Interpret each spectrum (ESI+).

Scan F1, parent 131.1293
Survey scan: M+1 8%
strong (>30%): 60.0560 72.0808 [C4H10N+] 85.0479
medium (5-30%): 66.9748 84.0448 114.1030 [C5H12N3+] 131.1293 [C5H15N4+ (precursor)]
weak (<5%): 54.0796
What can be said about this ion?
Tentatively Agmatine, N=C(N)NCCCCN (C5H14N4, [M+H]+). (p = 0.69). Elutes at 13.3 min. CE 30.
Chance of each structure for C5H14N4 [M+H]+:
Agmatine, N=C(N)NCCCCN, p=69%
none of these, p=31%

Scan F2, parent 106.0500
strong (>30%): 60.0447 [C2H6NO+]
medium (5-30%): 64.9276 88.0393 [C3H6NO2+]
weak (<5%): 56.5475
Annotation?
Tentatively SERINE, NC(CO)C(=O)O (C3H7NO3, [M+H]+). (p = 0.62). Elutes at 13.4 min. CE 30.
Chance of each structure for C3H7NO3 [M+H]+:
SERINE, NC(CO)C(=O)O, p=62%
none of these, p=38%

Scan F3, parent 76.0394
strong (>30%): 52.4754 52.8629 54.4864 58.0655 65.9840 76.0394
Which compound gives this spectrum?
Tentative composition C2H6NO2+. This scan alone may not settle the call. Much of the strong signal is not assigned to this ion. Elutes at 13.4 min. CE 30.

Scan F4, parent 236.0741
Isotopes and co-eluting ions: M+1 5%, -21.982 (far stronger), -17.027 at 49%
strong (>30%): 219.0478 [C12H11O2S+]
medium (5-30%): 66.3296 73.4727 82.7357 105.0453 106.8257 133.5901 141.0004 [C6H5O2S+] 156.6112 157.4926 218.4526
What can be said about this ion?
Diphenylsulfone, O=S(=O)(c1ccccc1)c1ccccc1 or a close isomer (C12H10O2S, [M+NH4]+). Likely class: Benzene and substituted derivatives. (p = 0.95). Elutes at 13.5 min. CE 30.
Chance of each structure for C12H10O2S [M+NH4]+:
Diphenylsulfone, O=S(=O)(c1ccccc1)c1ccccc1, p=48%
none of these, p=52%

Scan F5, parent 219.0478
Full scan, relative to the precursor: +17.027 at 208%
strong (>30%): 95.0493 [C6H7O+] 141.0006 [C6H5O2S+ (piece *S(=O)(=O)c1ccccc1)] 219.0480 [C12H11O2S+ (precursor)]
medium (5-30%): 53.0390 [C4H5+] 105.0450
weak (<5%): 77.0387 [C6H5+ phenyl] 124.1618 147.0490 162.8417
Which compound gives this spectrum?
Likely Diphenylsulfone, O=S(=O)(c1ccccc1)c1ccccc1 (C12H10O2S, [M+H]+). (p = 0.90). Elutes at 13.6 min. CE 30.
Chance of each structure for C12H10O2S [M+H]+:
Diphenylsulfone, O=S(=O)(c1ccccc1)c1ccccc1, p=90%
none of these, p=10%

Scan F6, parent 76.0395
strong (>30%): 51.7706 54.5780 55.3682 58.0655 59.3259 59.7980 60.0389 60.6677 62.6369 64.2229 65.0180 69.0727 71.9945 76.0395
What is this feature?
Tentative composition C2H6NO2+. Much of the strong signal is not assigned to this ion. Elutes at 13.3 min. CE 30.

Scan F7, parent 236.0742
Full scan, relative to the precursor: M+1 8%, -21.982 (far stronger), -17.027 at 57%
strong (>30%): 219.0476 [C12H11O2S+]
medium (5-30%): 59.2932 118.9232 141.0009 [C6H5O2S+] 167.5774 218.4484 218.4689
Identity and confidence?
Tentative composition C12H14NO2S+. (p = 0.86). Elutes at 13.4 min. CE 30.

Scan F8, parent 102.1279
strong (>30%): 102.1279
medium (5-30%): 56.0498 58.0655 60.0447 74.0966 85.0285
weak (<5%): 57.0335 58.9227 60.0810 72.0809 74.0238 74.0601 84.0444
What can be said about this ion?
Tentatively Triethylamine, CCN(CC)CC (C6H15N, [M+H]+). The spectrum may be mixed. Elutes at 13.3 min. CE 30.

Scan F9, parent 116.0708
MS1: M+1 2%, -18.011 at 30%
strong (>30%): 70.0653 [C4H8N+]
medium (5-30%): 116.0708 [C5H10NO2+ (precursor)]
What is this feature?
Likely formula C5H9NO2 ([M+H]+, ion C5H10NO2+). This scan alone may not settle the call. (p = 0.73). Elutes at 13.4 min. CE 30.
Chance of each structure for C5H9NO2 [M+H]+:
Proline, O=C(O)C1CCCN1, p=32%
none of these, p=68%

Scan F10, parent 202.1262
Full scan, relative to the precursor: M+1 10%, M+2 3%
strong (>30%): 138.1279 [C9H16N+ (piece *CCCCCCCCC#N)] 202.1263 [C10H20NOS+ (precursor)]
medium (5-30%): 65.0058 [CH5OS+] 82.0652 [C5H8N+ (piece *CCCCC#N)] 93.0700 [C7H9+] 96.0808 [C6H10N+ (piece *CCCCCC#N)] 114.9568 121.1016 [C9H13+] 132.9670 178.9598
weak (<5%): 72.0809 79.0544 [C6H7+] 81.0700 [C6H9+] 95.0855 [C7H11+]
Best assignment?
Likely 9-methanesulfinylnonanenitrile, C[S+]([O-])CCCCCCCCC#N (C10H19NOS, [M+H]+). (p = 0.78). Elutes at 13.3 min. CE 30.
Chance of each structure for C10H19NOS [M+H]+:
9-methanesulfinylnonanenitrile, C[S+]([O-])CCCCCCCCC#N, p=78%
none of these, p=22%

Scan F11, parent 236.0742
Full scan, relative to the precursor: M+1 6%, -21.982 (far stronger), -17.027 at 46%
strong (>30%): 219.0472 [C12H11O2S+]
medium (5-30%): 52.7784 66.3033 85.6926 141.0009 [C6H5O2S+ (piece *S(=O)(=O)c1ccccc1)] 218.4645
Best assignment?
Best structure, with high confidence: Diphenylsulfone, O=S(=O)(c1ccccc1)c1ccccc1 (C12H10O2S, [M+NH4]+). (p = 0.95). Elutes at 13.3 min. CE 30.
Chance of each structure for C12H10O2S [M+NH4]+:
Diphenylsulfone, O=S(=O)(c1ccccc1)c1ccccc1, p=95%
none of these, p=5%

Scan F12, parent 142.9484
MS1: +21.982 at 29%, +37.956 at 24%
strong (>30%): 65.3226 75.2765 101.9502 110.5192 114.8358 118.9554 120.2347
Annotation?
Likely inorganic or metal-containing ion. This scan alone may not settle the call. (p = 0.78). Elutes at 13.3 min. CE 30.

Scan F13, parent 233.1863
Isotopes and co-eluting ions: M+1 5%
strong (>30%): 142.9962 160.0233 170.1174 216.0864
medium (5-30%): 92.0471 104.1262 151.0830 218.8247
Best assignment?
Tentative composition C11H25N2O3+. Much of the strong signal is not assigned to this ion. Elutes at 13.5 min. CE 30.

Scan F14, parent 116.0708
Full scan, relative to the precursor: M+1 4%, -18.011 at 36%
strong (>30%): 70.0653 [C4H8N+ pyrrolinium (proline/pyrrolidine immonium)]
medium (5-30%): 116.0709 [C5H10NO2+ (precursor)]
weak (<5%): 75.5810
Annotation?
Likely Proline, O=C(O)C1CCCN1 (C5H9NO2, [M+H]+). Likely class: Carboxylic acids and derivatives. This scan alone may not settle the call. (p = 0.84). Elutes at 13.5 min. CE 30.
Chance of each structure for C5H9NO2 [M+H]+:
Proline, O=C(O)C1CCCN1, p=84%
none of these, p=16%

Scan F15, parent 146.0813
strong (>30%): 55.0546 [C4H7+] 61.0110 65.0058 72.0811 [C4H10N+] 81.0337 [C5H5O+] 82.0652 [C5H8N+] 87.0264 98.0602 [C5H8NO+] 101.0421
medium (5-30%): 70.0652 [C4H8N+] 75.0263 86.0601 [C4H8NO+] 129.0369 146.0809 [C6H12NO3+ (precursor)]
What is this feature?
[M+H]+ of C6H11NO3; a weak lead is N-Isobutyrylglycine, CC(C)C(=O)NCC(=O)O or something close to it. (p = 0.65) The spectrum may be mixed. Elutes at 13.5 min. CE 30.
Chance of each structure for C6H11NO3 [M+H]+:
N-Isobutyrylglycine, CC(C)C(=O)NCC(=O)O, p=27%
O=C(O)C1CCC(O)CN1, p=4%
none of these, p=69%

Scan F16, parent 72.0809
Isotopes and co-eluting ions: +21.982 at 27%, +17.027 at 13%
strong (>30%): 55.0546 [C4H7+] 72.0809 [C4H10N+ (precursor)]
medium (5-30%): 57.0576
weak (<5%): 53.0390 60.8460
What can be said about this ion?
The ion is C4H10N+. May be an in-source fragment. (p = 1.00). Elutes at 13.4 min. CE 30.

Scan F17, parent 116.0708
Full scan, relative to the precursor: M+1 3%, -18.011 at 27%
strong (>30%): 70.0653 [C4H8N+]
medium (5-30%): 116.0710 [C5H10NO2+ (precursor)]
Which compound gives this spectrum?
Likely formula C5H9NO2 ([M+H]+, ion C5H10NO2+). Likely class: Carboxylic acids and derivatives. This scan alone may not settle the call. (p = 0.73). Elutes at 13.3 min. CE 30.
Chance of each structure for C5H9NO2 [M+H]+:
Proline, O=C(O)C1CCCN1, p=32%
none of these, p=68%

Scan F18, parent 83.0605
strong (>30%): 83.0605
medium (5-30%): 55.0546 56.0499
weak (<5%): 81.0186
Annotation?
Likely formula C4H6N2 ([M+H]+, ion C4H7N2+). Elutes at 13.5 min. CE 30.

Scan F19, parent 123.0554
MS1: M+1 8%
strong (>30%): 123.0555 [C6H7N2O+ (precursor)]
medium (5-30%): 80.0496 [C5H6N+]
weak (<5%): 52.2749 57.1657 77.6891 96.0443 [C5H6NO+] 114.4812
Best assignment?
Best structure, with high confidence: Nicotinamide, NC(=O)c1cccnc1 (C6H6N2O, [M+H]+). (p = 0.91). Elutes at 13.3 min. CE 30.
Chance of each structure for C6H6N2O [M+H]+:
Nicotinamide, NC(=O)c1cccnc1, p=91%
none of these, p=9%

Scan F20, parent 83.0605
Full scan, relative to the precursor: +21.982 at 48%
strong (>30%): 83.0605 [C4H7N2+ (precursor)]
medium (5-30%): 55.0544 56.0497 [C3H6N+]
weak (<5%): 55.5209 56.3615
What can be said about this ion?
Likely formula C4H6N2 ([M+H]+, ion C4H7N2+). This scan alone may not settle the call. (p = 0.89). Elutes at 13.5 min. CE 30.
Chance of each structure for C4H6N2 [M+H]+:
Fomepizole, Cc1cn[nH]c1, p=31%
1-Methylimidazole, Cn1ccnc1, p=5%
4-methylimidazole, Cc1cnc[nH]1, p=4%
none of these, p=60%

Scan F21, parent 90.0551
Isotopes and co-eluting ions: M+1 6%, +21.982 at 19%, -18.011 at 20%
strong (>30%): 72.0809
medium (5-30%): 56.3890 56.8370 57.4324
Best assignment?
The ion is C3H8NO2+. This scan alone may not settle the call. Much of the strong signal is not assigned to this ion. Elutes at 13.3 min. CE 30.

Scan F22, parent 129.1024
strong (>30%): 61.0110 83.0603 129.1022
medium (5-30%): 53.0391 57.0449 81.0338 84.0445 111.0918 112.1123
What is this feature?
Likely formula C6H12N2O ([M+H]+, ion C6H13N2O+). The spectrum may be mixed. Elutes at 13.5 min. CE 30.

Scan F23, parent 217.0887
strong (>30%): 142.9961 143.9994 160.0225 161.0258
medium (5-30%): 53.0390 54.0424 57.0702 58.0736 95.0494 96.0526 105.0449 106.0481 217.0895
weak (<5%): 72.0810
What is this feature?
Likely magnesium adduct ion: MgC4H16N3O4Na+. (p = 0.55). Elutes at 13.3 min. CE 30.

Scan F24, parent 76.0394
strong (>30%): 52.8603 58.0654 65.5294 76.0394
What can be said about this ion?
Tentative composition C2H6NO2+. This scan alone may not settle the call. Much of the strong signal is not assigned to this ion. Elutes at 13.5 min. CE 30.

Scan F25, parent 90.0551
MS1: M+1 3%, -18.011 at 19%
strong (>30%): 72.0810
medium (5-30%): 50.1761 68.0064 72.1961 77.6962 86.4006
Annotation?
Tentative composition C3H8NO2+. This scan alone may not settle the call. Much of the strong signal is not assigned to this ion. Elutes at 13.6 min. CE 30.

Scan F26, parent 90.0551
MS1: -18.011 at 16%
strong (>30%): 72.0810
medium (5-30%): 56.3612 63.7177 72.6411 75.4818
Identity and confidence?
The ion is C3H8NO2+. This scan alone may not settle the call. Much of the strong signal is not assigned to this ion. Elutes at 13.5 min. CE 30.

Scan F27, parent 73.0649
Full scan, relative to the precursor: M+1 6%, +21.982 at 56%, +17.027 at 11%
strong (>30%): 55.0546 [C4H7+]
medium (5-30%): 73.0648 [C4H9O+ (precursor)]
weak (<5%): 66.9020
Best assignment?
The ion is C4H9O+. (p = 1.00). Elutes at 13.6 min. CE 30.
Chance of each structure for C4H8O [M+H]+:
2-methylpropanal, CC(C)C=O, p=14%
Butanone, CCC(C)=O, p=8%
Butanal, CCCC=O, p=4%
none of these, p=74%

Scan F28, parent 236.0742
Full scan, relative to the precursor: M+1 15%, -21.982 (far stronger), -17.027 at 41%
strong (>30%): 219.0480 [C12H11O2S+]
medium (5-30%): 62.6648 74.8449 110.6632 139.5806 141.0004 [C6H5O2S+ (piece *S(=O)(=O)c1ccccc1)] 191.2999 221.7125
Which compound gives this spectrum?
Best structure, with high confidence: Diphenylsulfone, O=S(=O)(c1ccccc1)c1ccccc1 (C12H10O2S, [M+NH4]+). (p = 0.95). Elutes at 13.5 min. CE 30.
Chance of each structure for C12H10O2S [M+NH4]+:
Diphenylsulfone, O=S(=O)(c1ccccc1)c1ccccc1, p=95%
none of these, p=5%

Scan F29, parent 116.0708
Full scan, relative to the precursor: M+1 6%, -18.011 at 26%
strong (>30%): 70.0653 [C4H8N+]
medium (5-30%): 116.0709 [C5H10NO2+ (precursor)]
Identity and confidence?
Likely formula C5H9NO2 ([M+H]+, ion C5H10NO2+). This scan alone may not settle the call. (p = 0.73). Elutes at 13.6 min. CE 30.
Chance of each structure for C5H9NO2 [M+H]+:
Proline, O=C(O)C1CCCN1, p=32%
none of these, p=68%

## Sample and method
Organism or sample type: Arabidopsis thaliana
MS platform: Thermo Q Exactive HF hybrid Orbitrap
Material: plant tissue
Method: HILIC amide, positive mode
Dataset: Arabidopsis Nit1 knockout metabolomics
